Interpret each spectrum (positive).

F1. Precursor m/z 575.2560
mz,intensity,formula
440.2233,999,
292.1508,299,C20H19FN+
441.2245,293,
466.2025,284,
250.1025,273,C17H13FN+
422.2118,148,
380.1646,137,
276.1199,106,C19H15FN+
362.1541,76,
467.2065,73,
251.1082,67,
398.1730,57,
293.1543,51,
423.2131,46,
381.1716,42,
442.2285,41,
573.3461,38,
575.2605,36,C33H36FN2O6+ precursor
Result: Tentatively ortho-Hydroxyatorvastatin, CC(C)c1c(C(=O)Nc2ccccc2O)c(-c2ccccc2)c(-c2ccc(F)cc2)n1CCC(O)CC(O)CC(=O)O (C33H35FN2O6, [M+H]+). Likely class: Pyrroles. Elutes at 5.7 min.
Ranked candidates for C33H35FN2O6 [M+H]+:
- ortho-Hydroxyatorvastatin, CC(C)c1c(C(=O)Nc2ccccc2O)c(-c2ccccc2)c(-c2ccc(F)cc2)n1CCC(O)CC(O)CC(=O)O (57%)
- para-Hydroxyatorvastatin, CC(C)c1c(C(=O)Nc2ccc(O)cc2)c(-c2ccccc2)c(-c2ccc(F)cc2)n1CCC(O)CC(O)CC(=O)O (33%)
- CC(C)c1c(C(=O)Nc2cccc(O)c2)c(-c2ccccc2)c(-c2ccc(F)cc2)n1CCC(O)CC(O)CC(=O)O (6%)
- other (4%)

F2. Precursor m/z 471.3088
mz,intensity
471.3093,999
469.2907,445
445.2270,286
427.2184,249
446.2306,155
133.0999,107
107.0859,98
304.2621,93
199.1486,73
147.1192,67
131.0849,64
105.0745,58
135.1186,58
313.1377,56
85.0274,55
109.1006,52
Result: The ion is C27H44NaO5+. This ion alone may not settle the call. Elutes at 5.7 min.

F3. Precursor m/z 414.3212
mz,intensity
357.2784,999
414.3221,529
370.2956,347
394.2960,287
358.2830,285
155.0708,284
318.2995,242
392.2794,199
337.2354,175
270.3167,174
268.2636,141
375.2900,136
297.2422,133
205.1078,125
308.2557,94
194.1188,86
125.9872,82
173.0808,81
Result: The ion is C23H44NO5+. A better scan would help confirm this. Elutes at 5.8 min.

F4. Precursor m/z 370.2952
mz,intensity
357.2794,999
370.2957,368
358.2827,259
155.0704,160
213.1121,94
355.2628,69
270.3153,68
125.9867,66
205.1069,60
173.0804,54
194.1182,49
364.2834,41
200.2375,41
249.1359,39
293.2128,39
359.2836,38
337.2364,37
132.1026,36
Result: Tentative composition C21H40NO4+. A better scan would help confirm this. Much of the strong signal is not assigned to this ion. Elutes at 5.9 min.

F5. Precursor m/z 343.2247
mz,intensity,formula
343.2248,999,C20H32NaO3+ precursor
303.2323,422,
255.2327,83,C16H31O2+
304.2361,78,
237.2212,45,
272.2230,44,
295.2266,30,
125.9867,21,
219.2114,21,
194.1174,20,
300.2897,19,
285.2217,19,
305.2383,16,
189.1626,15,
316.3208,15,
289.1557,14,
317.2091,13,
279.2309,12,
Result: Tentative composition C20H32NaO3+. Elutes at 6.3 min.

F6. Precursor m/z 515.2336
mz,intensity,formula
380.2013,999,
406.1793,577,
338.1547,526,
381.2068,225,
320.1456,140,
339.1589,131,
407.1855,110,
238.1026,88,C16H13FN+
515.2310,80,C31H32FN2O4+ precursor
306.1281,72,
136.0384,69,C7H6NO2+
382.2085,62,
321.1468,59,
239.1066,49,
376.1708,45,
346.1210,45,
280.1490,42,C19H19FN+
101.0604,36,
Result: Ion C31H32FN2O4+, likely [M+H]+ of C31H31FN2O4; structure open. Elutes at 6.3 min.
Ranked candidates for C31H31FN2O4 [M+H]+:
- CC(C)c1c(C(=O)Nc2ccc(O)cc2)c(-c2ccccc2)c(-c2ccc(F)cc2)n1CCCCC(=O)O (in silico) (16%)
- other (84%)

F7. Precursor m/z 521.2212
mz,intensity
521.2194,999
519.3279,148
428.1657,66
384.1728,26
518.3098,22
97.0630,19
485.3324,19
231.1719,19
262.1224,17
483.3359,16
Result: The ion is C31H31FN2NaO3+. This ion alone may not settle the call. Elutes at 6.5 min.

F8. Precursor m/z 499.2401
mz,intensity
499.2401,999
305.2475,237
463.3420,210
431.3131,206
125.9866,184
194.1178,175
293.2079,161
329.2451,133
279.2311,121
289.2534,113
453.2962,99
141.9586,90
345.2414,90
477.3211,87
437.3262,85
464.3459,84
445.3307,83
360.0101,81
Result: The ion is C31H32FN2O3+. A better scan would help confirm this. Elutes at 6.5 min.

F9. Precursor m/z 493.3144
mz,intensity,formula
493.3146,999,C26H46NaO7+ precursor
449.2882,705,
405.2623,189,
450.2919,181,
471.3330,164,
488.3593,151,
289.2536,137,
456.2709,107,
271.2434,97,
427.3062,86,
434.2574,83,
478.2846,80,
444.3330,68,
329.2462,56,C20H34NaO2+
456.7725,56,
489.3621,47,
472.3365,46,
406.2651,45,
Result: Tentatively CC(C)(C)CC(C)(C)c1ccc(OCCOCCOCCOCCOCCOCCO)cc1 (C26H46O7, [M+Na]+). Likely class: Benzene and substituted derivatives. This ion alone may not settle the call. Elutes at 6.6 min.

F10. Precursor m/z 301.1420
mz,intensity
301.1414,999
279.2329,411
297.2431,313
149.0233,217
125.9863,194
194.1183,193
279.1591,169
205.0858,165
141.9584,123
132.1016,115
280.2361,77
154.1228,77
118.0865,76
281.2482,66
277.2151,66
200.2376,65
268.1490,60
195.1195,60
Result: The ion is C16H22NaO4+. This ion alone may not settle the call. Much of the strong signal is not assigned to this ion. Elutes at 6.8 min.

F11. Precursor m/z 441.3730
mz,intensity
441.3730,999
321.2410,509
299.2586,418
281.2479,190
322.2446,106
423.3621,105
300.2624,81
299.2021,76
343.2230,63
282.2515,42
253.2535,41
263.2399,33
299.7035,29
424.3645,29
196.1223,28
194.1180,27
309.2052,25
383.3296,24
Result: The ion is C30H49O2+. A better scan would help confirm this. Elutes at 7.2 min.

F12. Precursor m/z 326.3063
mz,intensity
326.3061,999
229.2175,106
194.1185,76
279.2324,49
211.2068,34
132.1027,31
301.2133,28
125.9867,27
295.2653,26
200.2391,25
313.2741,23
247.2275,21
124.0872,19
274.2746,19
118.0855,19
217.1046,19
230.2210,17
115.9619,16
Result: Precursor loses CH5N to 295.2653. Small ions: 118.0855 C5H12NO2+. No confident formula. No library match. Elutes at 7.5 min.

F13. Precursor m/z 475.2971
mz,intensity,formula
307.1087,999,C16H20O4P+
251.0474,911,C12H12O4P+
363.1727,673,C20H28O4P+
308.1151,187,
364.1755,179,
252.0476,133,
203.1069,36,
Result: Ion C28H44O4P+, likely [M+H]+ of C28H43O4P; structure open. Likely class: Organic phosphoric acids and derivatives. Elutes at 7.8 min.
Ranked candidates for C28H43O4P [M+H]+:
- bis(2,4-ditert-butylphenyl) hydrogen phosphate, CC(C)(C)c1ccc(OP(=O)(O)Oc2ccc(C(C)(C)C)cc2C(C)(C)C)c(C(C)(C)C)c1 (30%)
- bis(2,6-ditert-butylphenyl) hydrogen phosphate, CC(C)(C)c1cccc(C(C)(C)C)c1OP(=O)(O)Oc1c(C(C)(C)C)cccc1C(C)(C)C (7%)
- CC(C)(C)CC(C)(C)c1ccc(OP(=O)(O)Oc2ccc(C(C)(C)CC(C)(C)C)cc2)cc1 (4%)
- bis(3,5-ditert-butylphenyl) hydrogen phosphate, CC(C)(C)c1cc(OP(=O)(O)Oc2cc(C(C)(C)C)cc(C(C)(C)C)c2)cc(C(C)(C)C)c1 (3%)
- other (56%)

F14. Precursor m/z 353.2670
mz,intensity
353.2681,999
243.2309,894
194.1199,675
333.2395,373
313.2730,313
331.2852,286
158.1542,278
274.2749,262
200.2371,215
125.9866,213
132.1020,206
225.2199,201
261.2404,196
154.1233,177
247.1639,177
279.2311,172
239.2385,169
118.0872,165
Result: Small ions: 118.0872 C5H12NO2+. No confident formula. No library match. Elutes at 7.8 min.

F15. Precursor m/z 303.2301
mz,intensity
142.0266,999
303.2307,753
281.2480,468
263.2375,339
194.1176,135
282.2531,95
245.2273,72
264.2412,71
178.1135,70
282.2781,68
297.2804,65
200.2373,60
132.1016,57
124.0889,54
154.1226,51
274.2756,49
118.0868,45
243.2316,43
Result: The ion is C18H32NaO2+. This ion alone may not settle the call. Much of the strong signal is not assigned to this ion. Elutes at 7.9 min.

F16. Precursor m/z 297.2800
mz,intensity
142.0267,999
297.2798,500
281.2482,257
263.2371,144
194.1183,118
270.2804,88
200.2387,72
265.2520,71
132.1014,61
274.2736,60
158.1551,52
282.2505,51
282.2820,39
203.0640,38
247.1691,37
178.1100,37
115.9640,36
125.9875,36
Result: Tentative composition C19H37O2+. A better scan would help confirm this. Much of the strong signal is not assigned to this ion. Elutes at 7.9 min.

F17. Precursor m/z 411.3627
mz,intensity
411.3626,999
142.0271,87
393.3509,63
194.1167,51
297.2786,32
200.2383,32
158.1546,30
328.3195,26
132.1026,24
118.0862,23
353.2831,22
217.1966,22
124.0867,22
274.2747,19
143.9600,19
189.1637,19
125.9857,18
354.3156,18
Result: The ion is C29H47O+. A better scan would help confirm this. Elutes at 8.0 min.

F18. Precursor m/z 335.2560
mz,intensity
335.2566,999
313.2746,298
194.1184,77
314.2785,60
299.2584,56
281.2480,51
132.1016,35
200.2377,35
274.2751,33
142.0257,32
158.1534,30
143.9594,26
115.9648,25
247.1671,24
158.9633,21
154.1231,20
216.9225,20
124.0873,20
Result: The ion is C19H36NaO3+. This ion alone may not settle the call. Elutes at 8.1 min.

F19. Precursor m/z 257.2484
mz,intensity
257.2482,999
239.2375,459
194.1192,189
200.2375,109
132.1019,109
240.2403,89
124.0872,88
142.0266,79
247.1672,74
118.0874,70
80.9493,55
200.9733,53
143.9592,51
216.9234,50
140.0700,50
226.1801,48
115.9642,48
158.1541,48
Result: Tentative composition C16H33O2+. May be an in-source fragment. Elutes at 8.2 min.

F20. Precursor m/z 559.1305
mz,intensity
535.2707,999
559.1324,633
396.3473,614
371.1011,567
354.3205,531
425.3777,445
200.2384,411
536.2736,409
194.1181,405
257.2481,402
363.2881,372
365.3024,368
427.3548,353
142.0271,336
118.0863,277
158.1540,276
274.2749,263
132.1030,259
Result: Likely siloxane background ion. A better scan would help confirm this. Elutes at 8.3 min.

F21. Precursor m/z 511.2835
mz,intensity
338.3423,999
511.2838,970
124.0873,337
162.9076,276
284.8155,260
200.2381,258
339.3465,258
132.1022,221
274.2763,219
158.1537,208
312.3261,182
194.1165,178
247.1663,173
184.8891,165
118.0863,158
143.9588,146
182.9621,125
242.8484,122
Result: Small ions: 118.0863 C5H12NO2+. No confident formula. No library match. Elutes at 9.0 min.

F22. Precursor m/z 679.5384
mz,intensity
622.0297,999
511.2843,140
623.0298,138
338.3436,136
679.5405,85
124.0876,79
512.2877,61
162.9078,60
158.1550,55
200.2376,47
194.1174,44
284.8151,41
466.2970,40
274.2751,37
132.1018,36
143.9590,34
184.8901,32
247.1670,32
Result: The ion is C36H76N2O7P+. A better scan would help confirm this. Much of the strong signal is not assigned to this ion. Elutes at 9.1 min.

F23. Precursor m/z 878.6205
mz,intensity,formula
264.2693,999,C18H34N+
536.5031,854,C34H66NO3+
518.4933,559,C34H64NO2+
537.5076,308,
519.4952,246,
252.2697,196,C17H34N+
506.4925,189,C33H64NO2+
265.2728,179,
860.6128,171,C46H86NO13+
282.2792,142,C18H36NO+
520.5045,92,
861.6138,84,
272.2601,78,C16H34NO2+
507.4987,72,
538.5087,60,
253.2752,48,
521.5085,39,
283.2849,31,
Result: Tentatively the lipid Hex2Cer 34:1;O3 (C46H87NO14, [M+H]+). Elutes at 9.1 min.

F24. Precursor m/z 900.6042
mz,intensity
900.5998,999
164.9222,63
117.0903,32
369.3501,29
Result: The ion is C46H87NNaO14+. This ion alone may not settle the call. Elutes at 9.2 min.

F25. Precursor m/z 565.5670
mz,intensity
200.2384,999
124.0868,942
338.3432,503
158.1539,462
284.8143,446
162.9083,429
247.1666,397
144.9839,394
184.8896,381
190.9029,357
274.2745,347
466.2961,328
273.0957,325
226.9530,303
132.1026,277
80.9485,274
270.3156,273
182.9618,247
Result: The ion is C36H73N2O2+. A better scan would help confirm this. Much of the strong signal is not assigned to this ion. Elutes at 9.4 min.

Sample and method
Sample origin: Homo sapiens
MS platform: maXis
Preparation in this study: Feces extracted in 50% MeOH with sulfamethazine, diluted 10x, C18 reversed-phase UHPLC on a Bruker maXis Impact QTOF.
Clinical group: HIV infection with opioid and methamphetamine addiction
Extract: 50% methanol
Method: C18 RP-UHPLC, Bruker maXis Impact
Treatment: no buffer
Material: feces
Project: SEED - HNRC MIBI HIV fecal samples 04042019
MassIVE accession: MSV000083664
